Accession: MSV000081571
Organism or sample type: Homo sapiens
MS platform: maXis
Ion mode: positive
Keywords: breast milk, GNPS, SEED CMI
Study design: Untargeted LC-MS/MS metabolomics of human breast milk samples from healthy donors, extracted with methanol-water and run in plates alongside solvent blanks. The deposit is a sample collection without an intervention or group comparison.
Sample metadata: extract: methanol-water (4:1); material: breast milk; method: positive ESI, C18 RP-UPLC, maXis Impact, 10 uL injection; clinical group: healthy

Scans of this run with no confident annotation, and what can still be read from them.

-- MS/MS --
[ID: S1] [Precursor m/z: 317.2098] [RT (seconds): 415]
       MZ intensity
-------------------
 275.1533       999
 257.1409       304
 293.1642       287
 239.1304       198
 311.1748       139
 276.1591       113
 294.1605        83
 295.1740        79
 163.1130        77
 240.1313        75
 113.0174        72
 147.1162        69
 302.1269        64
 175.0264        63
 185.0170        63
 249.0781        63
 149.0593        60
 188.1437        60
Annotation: By mass alone: 147.1162 C11H15+. No confident formula. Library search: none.

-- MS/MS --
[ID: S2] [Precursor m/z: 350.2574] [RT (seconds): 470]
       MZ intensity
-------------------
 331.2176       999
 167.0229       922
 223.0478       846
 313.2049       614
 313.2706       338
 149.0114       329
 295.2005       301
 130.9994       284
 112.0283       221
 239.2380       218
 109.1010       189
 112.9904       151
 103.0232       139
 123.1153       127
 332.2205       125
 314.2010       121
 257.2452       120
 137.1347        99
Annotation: By mass alone: 109.1010 C8H13+. No confident formula. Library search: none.

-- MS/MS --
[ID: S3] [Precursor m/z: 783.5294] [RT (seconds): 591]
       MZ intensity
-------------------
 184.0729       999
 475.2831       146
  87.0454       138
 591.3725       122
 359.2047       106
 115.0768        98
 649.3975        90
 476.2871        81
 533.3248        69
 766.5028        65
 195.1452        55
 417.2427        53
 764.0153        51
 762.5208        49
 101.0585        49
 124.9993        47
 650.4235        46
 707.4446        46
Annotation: Probably PC 34:6;O, C42H72NO9P, as [M+NH4]+.
Peaks: 124.9993 = C2H6O4P+; 184.0729 = C5H15NO4P+; 417.2427 = C28H33O3+; 766.5028 = C42H73NO9P+ (NH3 lost)

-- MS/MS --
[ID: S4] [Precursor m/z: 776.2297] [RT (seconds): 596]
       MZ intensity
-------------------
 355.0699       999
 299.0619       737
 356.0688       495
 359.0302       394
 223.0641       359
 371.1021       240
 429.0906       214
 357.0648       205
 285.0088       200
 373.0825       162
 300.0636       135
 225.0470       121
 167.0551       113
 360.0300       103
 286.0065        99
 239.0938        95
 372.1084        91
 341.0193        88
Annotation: Likely siloxane background ion.

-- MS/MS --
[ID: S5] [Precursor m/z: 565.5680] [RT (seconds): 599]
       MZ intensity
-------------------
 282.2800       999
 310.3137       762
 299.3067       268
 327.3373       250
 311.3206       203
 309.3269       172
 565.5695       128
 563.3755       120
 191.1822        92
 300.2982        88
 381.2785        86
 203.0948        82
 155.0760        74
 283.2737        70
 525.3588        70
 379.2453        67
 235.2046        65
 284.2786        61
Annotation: [M+H]+ of C36H72N2O2; probably N-[2-(hexadecanoylamino)ethyl]octadecanamide, CCCCCCCCCCCCCCCCCC(=O)NCCNC(=O)CCCCCCCCCCCCCCC or a near isomer. Likely class: Fatty Acyls. This scan alone may not settle the call.
Structure candidates for C36H72N2O2 [M+H]+, most likely first: N-[2-(hexadecanoylamino)ethyl]octadecanamide, CCCCCCCCCCCCCCCCCC(=O)NCCNC(=O)CCCCCCCCCCCCCCC (71%); other (29%)
Peaks: 235.2046 = C16H27O+; 282.2800 = C18H36NO+; 283.2737 = C17H35N2O+; 299.3067 = C18H39N2O+; 309.3269 = C20H41N2+; 327.3373 = C20H43N2O+; 565.5695 = C36H73N2O2+ precursor

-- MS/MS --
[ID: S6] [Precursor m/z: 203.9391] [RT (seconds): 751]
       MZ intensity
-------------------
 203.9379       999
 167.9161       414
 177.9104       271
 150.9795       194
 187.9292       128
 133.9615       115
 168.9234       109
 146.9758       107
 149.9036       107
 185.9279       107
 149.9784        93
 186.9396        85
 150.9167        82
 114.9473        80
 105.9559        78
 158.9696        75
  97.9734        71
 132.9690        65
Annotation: Likely inorganic or metal-containing ion.
